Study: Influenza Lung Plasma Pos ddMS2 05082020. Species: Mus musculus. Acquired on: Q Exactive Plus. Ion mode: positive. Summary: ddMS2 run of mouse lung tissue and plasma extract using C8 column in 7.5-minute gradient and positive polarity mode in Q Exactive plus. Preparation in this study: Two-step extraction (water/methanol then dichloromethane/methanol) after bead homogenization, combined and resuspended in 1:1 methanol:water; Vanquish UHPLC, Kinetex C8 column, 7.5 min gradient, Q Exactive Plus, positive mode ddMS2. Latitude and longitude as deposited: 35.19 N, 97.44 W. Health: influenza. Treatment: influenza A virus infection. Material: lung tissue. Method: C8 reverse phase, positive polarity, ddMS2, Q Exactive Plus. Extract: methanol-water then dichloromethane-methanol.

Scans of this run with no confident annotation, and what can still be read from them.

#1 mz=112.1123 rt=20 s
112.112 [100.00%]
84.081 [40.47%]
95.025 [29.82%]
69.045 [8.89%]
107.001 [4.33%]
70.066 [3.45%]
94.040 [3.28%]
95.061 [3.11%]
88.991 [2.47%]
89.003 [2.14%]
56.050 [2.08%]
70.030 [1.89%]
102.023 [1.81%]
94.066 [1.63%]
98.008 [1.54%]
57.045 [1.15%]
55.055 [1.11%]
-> Ion formula C7H14N+; adduct and structure open.

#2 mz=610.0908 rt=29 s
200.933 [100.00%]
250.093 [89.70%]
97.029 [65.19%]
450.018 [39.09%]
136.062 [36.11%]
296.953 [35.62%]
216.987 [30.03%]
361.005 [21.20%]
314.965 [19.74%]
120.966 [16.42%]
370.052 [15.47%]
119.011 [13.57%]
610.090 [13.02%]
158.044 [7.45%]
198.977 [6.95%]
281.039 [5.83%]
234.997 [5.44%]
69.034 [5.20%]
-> Ion formula C17H27N5NaO14P2+; adduct and structure open. Likely class: Purine nucleotides.
Fragment ions: m/z 69.034 C4H5O+; m/z 97.029 C5H5O2+; m/z 119.011 C5H4NaO2+; m/z 136.062 C5H6N5+; m/z 610.090 C17H27N5NaO14P2+ precursor

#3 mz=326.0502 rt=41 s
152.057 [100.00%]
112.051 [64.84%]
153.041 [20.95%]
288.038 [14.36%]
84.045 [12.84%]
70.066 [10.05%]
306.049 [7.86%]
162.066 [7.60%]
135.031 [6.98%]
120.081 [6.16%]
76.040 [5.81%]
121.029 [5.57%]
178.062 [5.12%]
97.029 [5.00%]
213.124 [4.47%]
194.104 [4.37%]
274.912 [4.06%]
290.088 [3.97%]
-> By mass alone: 120.081 C8H10N+, 112.051 C4H6N3O+, 97.029 C5H5O2+, 84.045 C4H6NO+, 76.040 C2H6NO2+, 70.066 C4H8N+.

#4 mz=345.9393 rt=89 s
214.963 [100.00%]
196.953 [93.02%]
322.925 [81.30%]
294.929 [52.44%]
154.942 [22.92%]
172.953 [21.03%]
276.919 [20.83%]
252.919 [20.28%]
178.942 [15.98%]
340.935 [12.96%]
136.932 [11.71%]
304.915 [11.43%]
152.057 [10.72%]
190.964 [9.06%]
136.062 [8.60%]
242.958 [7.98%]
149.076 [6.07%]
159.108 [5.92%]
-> Likely inorganic or metal-containing ion.

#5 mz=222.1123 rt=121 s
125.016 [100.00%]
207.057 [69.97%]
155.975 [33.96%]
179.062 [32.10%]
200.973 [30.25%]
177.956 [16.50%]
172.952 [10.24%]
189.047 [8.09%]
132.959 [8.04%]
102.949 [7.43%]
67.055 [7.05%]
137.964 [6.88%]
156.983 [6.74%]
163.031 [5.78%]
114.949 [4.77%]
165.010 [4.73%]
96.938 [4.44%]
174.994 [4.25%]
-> Best ion formula, uncertain: C12H16NO3+. This spectrum alone may not be enough to confirm it. Some main peaks are unassigned, so the spectrum may be mixed.

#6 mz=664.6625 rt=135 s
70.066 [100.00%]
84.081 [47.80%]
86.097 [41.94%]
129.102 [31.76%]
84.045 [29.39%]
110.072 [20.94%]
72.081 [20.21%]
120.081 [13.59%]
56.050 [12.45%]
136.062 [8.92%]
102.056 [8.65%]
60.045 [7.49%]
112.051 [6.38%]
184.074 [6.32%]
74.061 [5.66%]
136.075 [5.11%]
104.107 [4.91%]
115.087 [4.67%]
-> By mass alone: 120.081 C8H10N+, 112.051 C4H6N3O+, 110.072 C5H8N3+, 102.056 C4H8NO2+, 86.097 C5H12N+, 84.081 C5H10N+, 84.045 C4H6NO+, 74.061 C3H8NO+, 72.081 C4H10N+, 70.066 C4H8N+, 60.045 C2H6NO+, 56.050 C3H6N+. Possible markers: 110.072 (histidine immonium), 84.081 (lysine or pipecolate immonium), 84.045 (glutamate or glutamine fragment).

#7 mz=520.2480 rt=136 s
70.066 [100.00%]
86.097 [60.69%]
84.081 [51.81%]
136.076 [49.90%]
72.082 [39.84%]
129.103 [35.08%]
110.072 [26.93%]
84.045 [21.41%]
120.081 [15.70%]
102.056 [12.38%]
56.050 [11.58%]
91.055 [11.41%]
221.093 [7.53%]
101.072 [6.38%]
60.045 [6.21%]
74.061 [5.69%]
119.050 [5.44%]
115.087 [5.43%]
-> Tentative formulas, best first: C22H38N3O11+ (100% of fragment height). By mass alone: 120.081 C8H10N+, 115.087 C5H11N2O+, 110.072 C5H8N3+, 102.056 C4H8NO2+, 101.072 C4H9N2O+, 91.055 C7H7+, 86.097 C5H12N+, 84.081 C5H10N+, 84.045 C4H6NO+, 74.061 C3H8NO+, 72.082 C4H10N+, 70.066 C4H8N+, 60.045 C2H6NO+, 56.050 C3H6N+. Possible markers: 120.081 (phenylalanine immonium), 110.072 (histidine immonium), 84.081 (lysine or pipecolate immonium).

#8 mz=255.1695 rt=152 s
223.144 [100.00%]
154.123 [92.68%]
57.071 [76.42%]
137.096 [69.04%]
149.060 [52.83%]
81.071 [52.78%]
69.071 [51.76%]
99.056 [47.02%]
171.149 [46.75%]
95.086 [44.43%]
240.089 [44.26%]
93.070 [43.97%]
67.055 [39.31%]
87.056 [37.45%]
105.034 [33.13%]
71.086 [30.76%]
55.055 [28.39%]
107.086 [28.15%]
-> Tentative formulas, best first: C13H23N2O3+ (90% of fragment height). Assuming C13H23N2O3+: peaks explained: 223.144 C12H19N2O2+, 171.149 C9H19N2O+, 154.123 C9H16NO+, 137.096 C9H13O+, 107.086 C8H11+, 105.034 C7H5O+, 99.056 C4H7N2O+, 95.086 C7H11+, 93.070 C7H9+, 87.056 C3H7N2O+, 81.071 C6H9+, 71.086 C5H11+, 69.071 C5H9+, 67.055 C5H7+, 57.071 C4H9+, 55.055 C4H7+. Mass differences fit CH4O to 223.144.
